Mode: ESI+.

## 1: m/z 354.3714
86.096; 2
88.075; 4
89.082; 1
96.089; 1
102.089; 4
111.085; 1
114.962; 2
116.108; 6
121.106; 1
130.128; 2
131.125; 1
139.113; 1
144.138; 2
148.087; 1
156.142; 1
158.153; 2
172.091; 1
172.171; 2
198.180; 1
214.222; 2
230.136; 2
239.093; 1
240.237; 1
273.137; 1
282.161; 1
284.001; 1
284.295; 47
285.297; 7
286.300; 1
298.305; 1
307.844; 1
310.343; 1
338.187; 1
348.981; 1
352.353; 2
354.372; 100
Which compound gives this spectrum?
Ion C23H48NO+, likely [M+H]+ of C23H47NO; structure open. Class: Fatty Acyls. Retention time: 9.8 min.
Chance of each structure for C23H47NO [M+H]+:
- amylamine-C18:0, CCCCCCCCCCCCCCCCCC(=O)NCCCCC 0.23
- N-(3-methylbutyl)octadecanamide, CCCCCCCCCCCCCCCCCC(=O)NCCC(C)C 0.13
- CCCCCCCCCCCCCCCCCC(=O)NCC(C)CC (in silico) 0.09
- not listed 0.55
Peak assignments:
- 86.096 C5H12N+
- 88.075 C4H10NO+
- 116.108 C6H14NO+
- 144.138 C8H18NO+
- 158.153 C9H20NO+
- 172.171 C10H22NO+
- 284.295 C18H38NO+
- 354.372 C23H48NO+ precursor

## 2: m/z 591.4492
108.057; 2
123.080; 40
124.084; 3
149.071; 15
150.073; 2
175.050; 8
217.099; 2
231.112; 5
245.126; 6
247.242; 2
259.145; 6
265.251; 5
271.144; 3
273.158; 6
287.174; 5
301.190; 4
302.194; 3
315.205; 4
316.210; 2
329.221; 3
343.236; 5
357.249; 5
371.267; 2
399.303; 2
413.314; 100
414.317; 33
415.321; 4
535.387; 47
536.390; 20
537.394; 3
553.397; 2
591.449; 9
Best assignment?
Ion C38H59N2O3+, likely [M+H]+ of C38H58N2O3; structure open. Retention time: 9.9 min.
Peak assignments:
- 123.080 C8H11O+
- 149.071 C8H9N2O+
- 175.050 C9H7N2O2+
- 231.112 C13H15N2O2+
- 245.126 C14H17N2O2+
- 259.145 C15H19N2O2+
- 265.251 C18H33O+
- 273.158 C16H21N2O2+
- 287.174 C17H23N2O2+
- 315.205 C19H27N2O2+
- 343.236 C21H31N2O2+
- 413.314 C26H41N2O2+
- 535.387 C34H51N2O3+
- 591.449 C38H59N2O3+ precursor

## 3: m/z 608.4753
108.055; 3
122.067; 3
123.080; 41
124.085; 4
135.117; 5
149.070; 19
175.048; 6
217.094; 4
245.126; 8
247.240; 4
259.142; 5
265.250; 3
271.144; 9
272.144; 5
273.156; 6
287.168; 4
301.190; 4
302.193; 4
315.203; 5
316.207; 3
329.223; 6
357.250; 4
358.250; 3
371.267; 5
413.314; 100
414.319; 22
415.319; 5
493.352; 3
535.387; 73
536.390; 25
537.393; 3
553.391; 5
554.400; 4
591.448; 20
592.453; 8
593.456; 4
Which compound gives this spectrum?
Ion formula probably C38H62N3O3+. This ion alone may not settle the call. Retention time: 9.9 min.
Peak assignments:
- 123.080 C8H11O+
- 135.117 C10H15+
- 149.070 C8H9N2O+
- 259.142 C15H19N2O2+
- 271.144 C16H19N2O2+
- 272.144 C20H18N+
- 329.223 C20H29N2O2+
- 357.250 C22H33N2O2+
- 371.267 C23H35N2O2+
- 413.314 C26H41N2O2+
- 415.319 C27H43O3+
- 535.387 C34H51N2O3+
- 591.448 C38H59N2O3+

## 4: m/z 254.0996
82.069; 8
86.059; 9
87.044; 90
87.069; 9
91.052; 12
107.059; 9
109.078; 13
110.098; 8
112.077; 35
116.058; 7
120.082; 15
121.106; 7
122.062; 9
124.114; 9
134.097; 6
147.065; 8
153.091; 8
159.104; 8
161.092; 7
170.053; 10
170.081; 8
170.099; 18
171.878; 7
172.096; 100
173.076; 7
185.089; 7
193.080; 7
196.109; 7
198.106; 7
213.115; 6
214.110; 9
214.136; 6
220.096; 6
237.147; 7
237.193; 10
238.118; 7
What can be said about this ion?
Ion formula probably C10H17NNaO5+. This ion alone may not settle the call. Retention time: 10.0 min.
Peak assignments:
- 86.059 C4H8NO+
- 87.044 C4H7O2+
- 110.098 C7H12N+
- 112.077 C6H10NO+
- 120.082 C8H10N+
- 124.114 C8H14N+
- 134.097 C9H12N+
- 147.065 C6H11O4+
- 153.091 C9H13O2+
- 170.081 C8H12NO3+
- 214.110 C10H16NO4+

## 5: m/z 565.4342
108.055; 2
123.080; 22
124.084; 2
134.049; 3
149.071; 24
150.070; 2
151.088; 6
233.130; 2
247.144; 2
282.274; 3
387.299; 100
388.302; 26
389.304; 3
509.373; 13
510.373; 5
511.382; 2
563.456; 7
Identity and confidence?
Precursor loses C4H8 to 509.373. Ranked ion formulas (unconfirmed): C36H57N2O3+, score 0.21. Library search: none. Retention time: 10.0 min.

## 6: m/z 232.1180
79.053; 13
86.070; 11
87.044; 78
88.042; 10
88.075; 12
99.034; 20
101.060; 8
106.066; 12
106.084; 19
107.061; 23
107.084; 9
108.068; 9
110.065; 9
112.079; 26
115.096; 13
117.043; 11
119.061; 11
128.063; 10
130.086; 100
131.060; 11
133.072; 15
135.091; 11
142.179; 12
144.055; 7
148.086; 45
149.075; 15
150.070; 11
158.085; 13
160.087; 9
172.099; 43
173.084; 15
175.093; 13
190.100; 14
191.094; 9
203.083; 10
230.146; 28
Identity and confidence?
Ion formula probably C10H18NO5+. This scan alone may not settle the call. Some main peaks are unassigned, so the spectrum may be mixed. Retention time: 10.0 min.

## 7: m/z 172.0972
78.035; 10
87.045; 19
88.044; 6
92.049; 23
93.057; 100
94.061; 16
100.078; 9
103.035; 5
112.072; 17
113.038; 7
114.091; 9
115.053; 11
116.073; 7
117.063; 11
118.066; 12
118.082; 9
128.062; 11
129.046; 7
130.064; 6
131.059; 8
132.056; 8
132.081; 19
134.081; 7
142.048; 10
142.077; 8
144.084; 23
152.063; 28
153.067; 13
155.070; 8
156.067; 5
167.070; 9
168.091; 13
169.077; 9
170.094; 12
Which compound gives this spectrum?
Ion formula probably C8H14NO3+. Retention time: 10.1 min.

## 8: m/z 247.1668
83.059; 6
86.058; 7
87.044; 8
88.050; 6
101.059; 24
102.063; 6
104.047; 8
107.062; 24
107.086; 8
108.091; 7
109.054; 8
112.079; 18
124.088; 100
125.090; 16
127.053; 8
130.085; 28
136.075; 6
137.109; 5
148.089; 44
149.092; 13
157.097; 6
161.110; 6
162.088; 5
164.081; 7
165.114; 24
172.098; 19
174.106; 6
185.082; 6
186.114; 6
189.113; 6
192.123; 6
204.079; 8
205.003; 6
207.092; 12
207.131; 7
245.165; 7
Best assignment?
Ion formula probably C12H19N6+. This scan alone may not settle the call. Retention time: 10.3 min.
Peak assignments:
- 83.059 C4H7N2+
- 107.062 C6H7N2+
- 107.086 C8H11+
- 124.088 C6H10N3+
- 137.109 C8H13N2+
- 148.089 C8H10N3+
- 165.114 C8H13N4+
- 189.113 C10H13N4+
- 192.123 C9H14N5+

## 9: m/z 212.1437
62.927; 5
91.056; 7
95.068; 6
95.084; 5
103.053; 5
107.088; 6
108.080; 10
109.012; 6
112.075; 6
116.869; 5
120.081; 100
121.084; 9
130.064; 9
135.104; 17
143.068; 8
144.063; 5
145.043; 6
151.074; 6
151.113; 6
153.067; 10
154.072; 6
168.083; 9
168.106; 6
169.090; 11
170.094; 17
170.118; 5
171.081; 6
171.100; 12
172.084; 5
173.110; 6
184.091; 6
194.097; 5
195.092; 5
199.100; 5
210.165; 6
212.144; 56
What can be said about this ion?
Ion formula probably C15H18N+. Retention time: 10.3 min.
Chance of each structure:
- N-phenyl-4-propan-2-ylaniline, CC(C)c1ccc(Nc2ccccc2)cc1 as [M+H]+ 0.14
- benzyl-dimethyl-phenylazanium, C[N+](C)(Cc1ccccc1)c1ccccc1 as [M]+ 0.06
- not listed 0.80
Peak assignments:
- 91.056 C7H7+
- 95.084 C7H11+
- 103.053 C8H7+
- 108.080 C7H10N+
- 120.081 C8H10N+
- 130.064 C9H8N+
- 168.083 C12H10N+
- 212.144 C15H18N+ precursor

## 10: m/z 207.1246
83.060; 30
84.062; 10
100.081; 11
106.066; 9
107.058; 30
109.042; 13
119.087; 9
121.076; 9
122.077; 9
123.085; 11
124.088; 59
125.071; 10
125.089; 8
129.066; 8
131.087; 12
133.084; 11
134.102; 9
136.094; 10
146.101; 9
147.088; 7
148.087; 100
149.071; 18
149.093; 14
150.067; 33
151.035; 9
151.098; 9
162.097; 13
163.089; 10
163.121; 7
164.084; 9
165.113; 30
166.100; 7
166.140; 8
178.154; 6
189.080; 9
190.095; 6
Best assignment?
Ion formula probably C10H15N4O+. This scan alone may not settle the call. Retention time: 10.3 min.
Peak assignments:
- 83.060 C4H7N2+
- 106.066 C7H8N+
- 109.042 C5H5N2O+
- 121.076 C7H9N2+
- 125.071 C6H9N2O+
- 148.087 C8H10N3+
- 149.071 C8H9N2O+
- 150.067 C7H8N3O+
- 151.098 C7H11N4+
- 163.089 C9H11N2O+
- 164.084 C8H10N3O+
- 165.113 C8H13N4+

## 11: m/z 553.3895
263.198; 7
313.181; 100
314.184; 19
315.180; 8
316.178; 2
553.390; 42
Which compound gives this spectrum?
Ion C30H58NaO5S+, likely [M+Na]+ of C30H58O5S; structure open. Retention time: 10.4 min.
Chance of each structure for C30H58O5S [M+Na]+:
- Didodecyl 3,3'-sulphinylbispropionate, CCCCCCCCCCCCOC(=O)CC[S+]([O-])CCC(=O)OCCCCCCCCCCCC 0.37
- not listed 0.63

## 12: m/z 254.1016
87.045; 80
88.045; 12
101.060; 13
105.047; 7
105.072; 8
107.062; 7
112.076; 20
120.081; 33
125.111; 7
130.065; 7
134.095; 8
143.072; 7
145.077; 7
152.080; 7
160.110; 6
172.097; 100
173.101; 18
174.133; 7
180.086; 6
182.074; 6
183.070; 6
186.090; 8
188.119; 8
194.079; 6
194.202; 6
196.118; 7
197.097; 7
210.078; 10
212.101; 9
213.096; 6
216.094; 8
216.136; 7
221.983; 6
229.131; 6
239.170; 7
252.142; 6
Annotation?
Ranked ion formulas (unconfirmed): C12H16NO5+, score 0.68. If C12H16NO5+: peaks explained: 210.078 C10H12NO4+, 172.097 C8H14NO3+, 143.072 C7H11O3+, 134.095 C9H12N+, 130.065 C9H8N+, 120.081 C8H10N+, 112.076 C6H10NO+, 105.072 C8H9+, 101.060 C5H9O2+, 87.045 C4H7O2+. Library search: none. Retention time: 10.5 min.

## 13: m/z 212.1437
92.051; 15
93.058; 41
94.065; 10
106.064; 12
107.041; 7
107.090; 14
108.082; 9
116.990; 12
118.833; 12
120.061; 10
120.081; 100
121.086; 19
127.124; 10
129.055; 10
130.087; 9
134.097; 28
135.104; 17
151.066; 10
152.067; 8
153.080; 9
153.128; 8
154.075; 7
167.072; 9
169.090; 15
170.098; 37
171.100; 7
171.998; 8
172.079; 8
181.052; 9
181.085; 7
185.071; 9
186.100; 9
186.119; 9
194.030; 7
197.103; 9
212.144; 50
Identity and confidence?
Ion C15H18N+, likely [M+H]+ of C15H17N; structure open. Retention time: 10.8 min.
Chance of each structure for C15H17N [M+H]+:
- N-phenyl-4-propan-2-ylaniline, CC(C)c1ccc(Nc2ccccc2)cc1 0.20
- 4-(4-phenylbutyl)pyridine, c1ccc(CCCCc2ccncc2)cc1 0.05
- not listed 0.75
Peak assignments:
- 92.051 C6H6N+
- 94.065 C6H8N+
- 106.064 C7H8N+
- 108.082 C7H10N+
- 120.081 C8H10N+
- 134.097 C9H12N+
- 170.098 C12H12N+
- 212.144 C15H18N+ precursor

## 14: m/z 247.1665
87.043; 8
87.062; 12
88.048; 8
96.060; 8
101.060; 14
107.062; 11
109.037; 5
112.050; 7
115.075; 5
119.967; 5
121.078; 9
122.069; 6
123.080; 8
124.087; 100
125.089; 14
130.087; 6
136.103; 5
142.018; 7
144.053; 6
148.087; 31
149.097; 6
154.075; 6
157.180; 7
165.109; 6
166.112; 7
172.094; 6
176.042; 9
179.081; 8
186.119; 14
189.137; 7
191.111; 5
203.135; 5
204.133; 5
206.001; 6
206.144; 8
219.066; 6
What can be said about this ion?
Ion formula probably C12H19N6+. This scan alone may not settle the call. Retention time: 10.8 min.
Peak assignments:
- 107.062 C6H7N2+
- 124.087 C6H10N3+
- 148.087 C8H10N3+

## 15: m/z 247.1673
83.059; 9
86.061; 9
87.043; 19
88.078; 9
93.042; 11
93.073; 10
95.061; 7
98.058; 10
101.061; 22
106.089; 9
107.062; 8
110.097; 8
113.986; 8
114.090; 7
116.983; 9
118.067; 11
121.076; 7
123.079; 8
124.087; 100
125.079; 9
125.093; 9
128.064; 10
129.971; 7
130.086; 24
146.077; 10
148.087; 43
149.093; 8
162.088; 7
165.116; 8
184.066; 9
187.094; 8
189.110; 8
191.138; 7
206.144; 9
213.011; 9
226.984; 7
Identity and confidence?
Ion formula probably C12H19N6+. This scan alone may not settle the call. Retention time: 10.8 min.
Peak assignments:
- 83.059 C4H7N2+
- 95.061 C5H7N2+
- 107.062 C6H7N2+
- 110.097 C7H12N+
- 121.076 C7H9N2+
- 124.087 C6H10N3+
- 148.087 C8H10N3+

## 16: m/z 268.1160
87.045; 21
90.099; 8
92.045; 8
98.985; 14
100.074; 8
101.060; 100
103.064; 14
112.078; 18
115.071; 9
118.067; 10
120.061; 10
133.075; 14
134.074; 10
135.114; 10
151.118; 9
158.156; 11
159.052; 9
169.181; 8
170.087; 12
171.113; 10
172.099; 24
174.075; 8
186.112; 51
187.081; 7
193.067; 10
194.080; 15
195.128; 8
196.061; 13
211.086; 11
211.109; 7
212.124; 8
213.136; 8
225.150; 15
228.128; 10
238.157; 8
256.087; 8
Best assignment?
Low-mass fragments fit 87.045 C4H7O2+. No confident formula. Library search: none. Retention time: 10.9 min.

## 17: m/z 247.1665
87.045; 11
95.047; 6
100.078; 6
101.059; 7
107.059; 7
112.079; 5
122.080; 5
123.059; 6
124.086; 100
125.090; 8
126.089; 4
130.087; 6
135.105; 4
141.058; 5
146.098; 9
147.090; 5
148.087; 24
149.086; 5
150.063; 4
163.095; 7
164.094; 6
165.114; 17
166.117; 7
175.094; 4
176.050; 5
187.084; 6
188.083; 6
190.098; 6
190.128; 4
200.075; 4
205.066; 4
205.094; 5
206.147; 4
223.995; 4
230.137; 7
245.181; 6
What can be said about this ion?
Ion formula probably C12H19N6+. This scan alone may not settle the call. Retention time: 10.9 min.
Peak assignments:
- 107.059 C6H7N2+
- 124.086 C6H10N3+
- 147.090 C9H11N2+
- 148.087 C8H10N3+
- 164.094 C7H10N5+
- 165.114 C8H13N4+

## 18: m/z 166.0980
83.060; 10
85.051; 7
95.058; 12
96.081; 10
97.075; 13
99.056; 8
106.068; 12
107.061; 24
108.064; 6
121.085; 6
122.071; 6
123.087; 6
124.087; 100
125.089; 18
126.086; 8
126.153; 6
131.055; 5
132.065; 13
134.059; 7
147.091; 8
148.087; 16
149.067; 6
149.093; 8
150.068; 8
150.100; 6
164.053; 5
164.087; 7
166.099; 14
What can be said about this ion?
Ion formula probably C8H12N3O+. Retention time: 11.0 min.
Peak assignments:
- 83.060 C4H7N2+
- 96.081 C6H10N+
- 97.075 C5H9N2+
- 99.056 C4H7N2O+
- 107.061 C6H7N2+
- 122.071 C6H8N3+
- 124.087 C6H10N3+
- 148.087 C8H10N3+
- 166.099 C8H12N3O+ precursor

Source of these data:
Mass spectrometer: maXis
Study design: Background analysis of catchall buccal swabs, run without human sample material, to characterise chemical background from the swab itself. Swab extracts and zero-volume injections were analysed by positive-mode LC-MS/MS.
Run type: blank
Method: C18 reversed phase, positive mode, LC-MS/MS, maXis Impact
Data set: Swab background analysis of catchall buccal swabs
